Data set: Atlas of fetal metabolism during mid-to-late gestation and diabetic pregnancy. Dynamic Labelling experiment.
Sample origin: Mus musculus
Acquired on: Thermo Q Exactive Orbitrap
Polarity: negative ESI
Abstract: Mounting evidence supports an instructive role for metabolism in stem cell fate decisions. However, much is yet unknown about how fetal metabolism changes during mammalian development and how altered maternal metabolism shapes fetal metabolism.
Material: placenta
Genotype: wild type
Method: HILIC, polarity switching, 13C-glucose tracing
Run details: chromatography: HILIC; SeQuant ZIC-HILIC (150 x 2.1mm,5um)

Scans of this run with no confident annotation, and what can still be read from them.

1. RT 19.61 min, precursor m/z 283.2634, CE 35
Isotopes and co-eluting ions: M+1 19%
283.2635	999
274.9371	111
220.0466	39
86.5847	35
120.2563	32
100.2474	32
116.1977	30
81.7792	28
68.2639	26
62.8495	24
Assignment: Ion formula probably C18H35O2-. This scan alone may not settle the call.

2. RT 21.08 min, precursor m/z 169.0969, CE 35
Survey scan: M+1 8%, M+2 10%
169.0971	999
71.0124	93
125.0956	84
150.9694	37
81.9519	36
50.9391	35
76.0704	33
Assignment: Ion formula probably C8H13N2O2-. This spectrum alone may not be enough to confirm it.

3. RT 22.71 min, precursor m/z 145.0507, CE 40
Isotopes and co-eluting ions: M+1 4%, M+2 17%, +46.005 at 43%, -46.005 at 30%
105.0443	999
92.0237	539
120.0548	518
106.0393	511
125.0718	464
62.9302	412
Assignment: Ion formula probably C6H9O4-. Much of the strong signal is not assigned to this ion.

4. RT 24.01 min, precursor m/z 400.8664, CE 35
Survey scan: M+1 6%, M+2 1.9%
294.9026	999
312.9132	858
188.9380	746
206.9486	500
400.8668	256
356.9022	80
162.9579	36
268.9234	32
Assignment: Likely inorganic or metal-containing ion. Estimated probability 0.80.

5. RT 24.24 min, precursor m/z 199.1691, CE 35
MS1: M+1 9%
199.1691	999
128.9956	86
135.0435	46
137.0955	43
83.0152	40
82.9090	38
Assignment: Ion formula probably C12H23O2-.

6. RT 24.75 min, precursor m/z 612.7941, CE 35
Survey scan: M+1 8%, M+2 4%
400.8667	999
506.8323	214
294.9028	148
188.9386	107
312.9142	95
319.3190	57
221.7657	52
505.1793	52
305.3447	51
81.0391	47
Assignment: Likely inorganic or metal-containing ion. Estimated probability 0.80.

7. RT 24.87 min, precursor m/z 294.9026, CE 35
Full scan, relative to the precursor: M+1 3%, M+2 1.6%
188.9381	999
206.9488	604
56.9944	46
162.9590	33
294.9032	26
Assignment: Likely inorganic or metal-containing ion. Estimated probability 0.80.

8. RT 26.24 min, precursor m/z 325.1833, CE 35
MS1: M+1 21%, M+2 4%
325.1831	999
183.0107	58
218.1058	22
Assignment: Ion formula probably C18H29O3S-. This scan alone may not settle the call.
